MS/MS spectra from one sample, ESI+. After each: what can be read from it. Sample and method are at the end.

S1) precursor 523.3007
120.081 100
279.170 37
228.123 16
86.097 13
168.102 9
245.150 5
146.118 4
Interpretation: Low-mass fragments fit 120.081 C8H10N+, 86.097 C5H12N+. Ranked ion formulas (unconfirmed): C27H43N2O8+ 0.25. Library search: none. It comes off at 213 s.

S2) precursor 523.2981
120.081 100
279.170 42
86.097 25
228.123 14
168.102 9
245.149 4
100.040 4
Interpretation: Low-mass fragments fit 120.081 C8H10N+, 86.097 C5H12N+. Ranked ion formulas (unconfirmed): C22H43N4O10+ 0.25. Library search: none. It comes off at 212 s.

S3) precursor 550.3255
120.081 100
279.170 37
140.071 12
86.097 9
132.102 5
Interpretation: Low-mass fragments fit 140.071 C7H10NO2+, 120.081 C8H10N+, 86.097 C5H12N+. No confident formula. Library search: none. It comes off at 215 s.

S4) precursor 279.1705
86.097 100 C5H12N+
120.081 15 C8H10N+
166.086 15 C9H12NO2+
279.170 5 C15H23N2O3+ precursor
Interpretation: [M+H]+ of C15H22N2O3; probably H-Leu-Phe-OH, CC(C)CC(N)C(=O)NC(Cc1ccccc1)C(=O)O or a near isomer. Likely class: Carboxylic acids and derivatives. It comes off at 209 s.
Possible structures for C15H22N2O3 [M+H]+ (probability): H-Leu-Phe-OH, CC(C)CC(N)C(=O)NC(Cc1ccccc1)C(=O)O: 0.26; H-Ile-Phe, CCC(C)C(N)C(=O)NC(Cc1ccccc1)C(=O)O: 0.06; not listed: 0.68

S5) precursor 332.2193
173.129 100 C8H17N2O2+
86.097 34 C5H12N+
201.124 19 C9H17N2O3+
194.118 12
314.176 7
87.056 6 C3H7N2O+
128.107 6 C7H14NO+
132.102 5 C6H14NO2+
201.078 5
Interpretation: Tentatively Ser-Ile-Leu, CCC(C)C(NC(=O)C(N)CO)C(=O)NC(CC(C)C)C(=O)O or a related isomer (C15H29N3O5, [M+H]+). Likely class: Carboxylic acids and derivatives. It comes off at 207 s.
Possible structures for C15H29N3O5 [M+H]+ (probability): Ser-Ile-Ile, CCC(C)C(NC(=O)C(NC(=O)C(N)CO)C(C)CC)C(=O)O: 0.16; Ser-Ile-Leu, CCC(C)C(NC(=O)C(N)CO)C(=O)NC(CC(C)C)C(=O)O: 0.10; Ser-Leu-Leu, CC(C)CC(NC(=O)C(CC(C)C)NC(=O)C(N)CO)C(=O)O: 0.04; Ser-Leu-Ile, CCC(C)C(NC(=O)C(CC(C)C)NC(=O)C(N)CO)C(=O)O: 0.04; not listed: 0.66

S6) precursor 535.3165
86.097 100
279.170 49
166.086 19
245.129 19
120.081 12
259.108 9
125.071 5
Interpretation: Ranked ion formulas (unconfirmed): C32H43N2O5+ 0.54. Top candidate: [M+H]+ of C32H42N2O5. Assuming C32H43N2O5+: assigned ions: 279.170 C15H23N2O3+, 259.108 C14H15N2O3+, 245.129 C14H17N2O2+, 166.086 C9H12NO2+, 125.071 C6H9N2O+, 120.081 C8H10N+, 86.097 C5H12N+. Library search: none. It comes off at 209 s.

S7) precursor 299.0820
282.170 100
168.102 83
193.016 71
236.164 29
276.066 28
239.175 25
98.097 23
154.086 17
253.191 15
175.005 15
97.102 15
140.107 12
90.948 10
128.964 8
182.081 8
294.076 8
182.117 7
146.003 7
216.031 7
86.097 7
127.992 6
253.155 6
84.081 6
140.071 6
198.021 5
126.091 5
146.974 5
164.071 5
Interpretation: Probably not a sample metabolite as such: iron adduct ion, FeC12H21NO4+. It comes off at 205 s.

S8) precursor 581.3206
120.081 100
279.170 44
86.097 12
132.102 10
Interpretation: Low-mass fragments fit 132.102 C6H14NO2+, 120.081 C8H10N+, 86.097 C5H12N+. No confident formula. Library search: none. It comes off at 215 s.

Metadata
Species: Alteromonas
Acquired on: Q Exactive
Preparation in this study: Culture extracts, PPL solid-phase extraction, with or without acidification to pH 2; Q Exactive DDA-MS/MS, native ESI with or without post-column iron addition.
Medium: iron-supplemented medium
Method: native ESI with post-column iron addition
Extract: PPL SPE, acidified to pH 2
Genotype: wild type
Study: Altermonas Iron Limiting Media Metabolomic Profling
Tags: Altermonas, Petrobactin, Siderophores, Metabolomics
